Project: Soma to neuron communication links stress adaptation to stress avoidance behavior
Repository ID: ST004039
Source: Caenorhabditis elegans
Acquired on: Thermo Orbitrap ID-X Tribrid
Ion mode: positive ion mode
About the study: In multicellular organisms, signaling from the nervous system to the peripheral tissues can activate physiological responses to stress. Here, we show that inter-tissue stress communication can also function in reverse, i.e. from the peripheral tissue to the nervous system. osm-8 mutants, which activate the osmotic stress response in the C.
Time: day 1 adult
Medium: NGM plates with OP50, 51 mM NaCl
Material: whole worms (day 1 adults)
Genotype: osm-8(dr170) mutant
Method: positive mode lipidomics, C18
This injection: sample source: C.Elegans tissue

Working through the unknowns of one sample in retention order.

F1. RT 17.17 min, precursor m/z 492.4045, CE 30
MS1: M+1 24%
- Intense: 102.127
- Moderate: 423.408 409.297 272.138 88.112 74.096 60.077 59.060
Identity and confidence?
Best ion formula, uncertain: C30H54NO4+. Estimated probability 0.65.
Peak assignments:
- 74.096 = C4H12N+
- 88.112 = C5H14N+
- 102.127 = C6H16N+

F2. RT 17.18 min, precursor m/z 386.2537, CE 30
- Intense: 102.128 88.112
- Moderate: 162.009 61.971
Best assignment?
Best ion formula, uncertain: C20H36NO6+. A better scan would help confirm this. Estimated probability 0.77. The spectrum may be mixed.
Peak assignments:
- 88.112 = C5H14N+
- 102.128 = C6H16N+

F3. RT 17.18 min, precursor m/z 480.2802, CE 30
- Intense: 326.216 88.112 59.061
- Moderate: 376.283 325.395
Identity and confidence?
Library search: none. No confident formula. By mass alone: 88.112 C5H14N+, 59.061 C2H7N2+. The spectrum may be mixed.

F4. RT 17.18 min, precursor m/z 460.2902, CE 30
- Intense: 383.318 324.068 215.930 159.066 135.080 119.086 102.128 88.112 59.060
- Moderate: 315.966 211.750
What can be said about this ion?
Best ion formula, uncertain: C23H42NO8+. The call may need more than this one scan. Estimated probability 0.73. The spectrum may be mixed.
Peak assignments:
- 119.086 = C9H11+
- 135.080 = C9H11O+
- 159.066 = C7H11O4+

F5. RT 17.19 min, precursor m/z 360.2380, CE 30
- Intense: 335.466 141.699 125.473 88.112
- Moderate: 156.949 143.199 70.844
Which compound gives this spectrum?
Best ion formula, uncertain: C18H34NO6+. Another ion of the same compound would help confirm this. Much of the strong signal is not assigned to this ion. The spectrum may be mixed.

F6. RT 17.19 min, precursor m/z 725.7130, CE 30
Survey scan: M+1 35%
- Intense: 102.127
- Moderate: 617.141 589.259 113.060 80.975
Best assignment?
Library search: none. Formula candidates: C45H93N2O4+ (score 0.20, explains 63%). By mass alone: 113.060 C6H9O2+, 102.127 C6H16N+.

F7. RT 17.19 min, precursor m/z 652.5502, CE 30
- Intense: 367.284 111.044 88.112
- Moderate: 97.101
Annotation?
Best ion formula, uncertain: C39H74NO6+. A better scan would help confirm this. Estimated probability 0.86. The spectrum may be mixed.
Peak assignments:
- 97.101 = C7H13+
- 111.044 = C6H7O2+
- 367.284 = C22H39O4+

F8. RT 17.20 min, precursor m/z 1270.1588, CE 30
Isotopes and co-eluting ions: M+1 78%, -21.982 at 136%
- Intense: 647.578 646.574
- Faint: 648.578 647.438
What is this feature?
The ion is C78H154N2NaO8+. Another ion of the same compound would help confirm this. Much of the strong signal is not assigned to this ion.

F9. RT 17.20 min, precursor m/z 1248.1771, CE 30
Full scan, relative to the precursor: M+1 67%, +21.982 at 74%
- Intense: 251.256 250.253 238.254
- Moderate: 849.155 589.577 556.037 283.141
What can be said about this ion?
The ion is C78H155N2O8+. Another ion of the same compound would help confirm this.

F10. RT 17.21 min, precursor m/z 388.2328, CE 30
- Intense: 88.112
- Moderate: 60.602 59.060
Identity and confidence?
Best ion formula, uncertain: C19H34NO7+. Another ion of the same compound would help confirm this. Estimated probability 0.64. The spectrum may be mixed.
Peak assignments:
- 88.112 = C5H14N+

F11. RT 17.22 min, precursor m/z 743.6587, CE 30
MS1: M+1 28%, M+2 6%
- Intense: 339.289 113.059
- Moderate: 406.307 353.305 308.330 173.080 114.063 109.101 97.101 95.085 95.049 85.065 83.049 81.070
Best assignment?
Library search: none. No confident formula. By mass alone: 173.080 C8H13O4+, 113.059 C6H9O2+, 109.101 C8H13+, 97.101 C7H13+, 95.085 C7H11+, 95.049 C6H7O+, 85.065 C5H9O+, 83.049 C5H7O+, 81.070 C6H9+.

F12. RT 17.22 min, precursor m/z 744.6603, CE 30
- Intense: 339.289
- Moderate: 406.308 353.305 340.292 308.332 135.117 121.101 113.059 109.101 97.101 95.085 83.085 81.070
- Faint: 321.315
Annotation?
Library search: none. Formula candidates: C46H86N3O4+ (score 0.10, explains 91%). By mass alone: 135.117 C10H15+, 121.101 C9H13+, 113.059 C6H9O2+, 109.101 C8H13+, 97.101 C7H13+, 95.085 C7H11+, 83.085 C6H11+, 81.070 C6H9+. The spectrum may be mixed.

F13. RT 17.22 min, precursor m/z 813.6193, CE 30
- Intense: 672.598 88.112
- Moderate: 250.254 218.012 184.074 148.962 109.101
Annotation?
Best ion formula, uncertain: C46H87NO8P+. Likely class: Glycerophospholipids. The selected precursor is its M+1 isotope peak. Estimated probability 0.75. The spectrum may be mixed.

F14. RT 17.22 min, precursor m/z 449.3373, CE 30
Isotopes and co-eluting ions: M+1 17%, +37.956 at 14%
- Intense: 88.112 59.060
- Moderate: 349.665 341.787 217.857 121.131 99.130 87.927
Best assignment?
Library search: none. Formula candidates: C26H45N2O4+ (score 0.42, explains 42%). By mass alone: 88.112 C5H14N+, 59.060 C2H7N2+.

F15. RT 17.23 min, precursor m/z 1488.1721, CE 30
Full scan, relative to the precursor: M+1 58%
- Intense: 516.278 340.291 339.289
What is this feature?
Best ion formula, uncertain: C84H165N2O14P2+.
Peak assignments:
- 339.289 = C21H39O3+
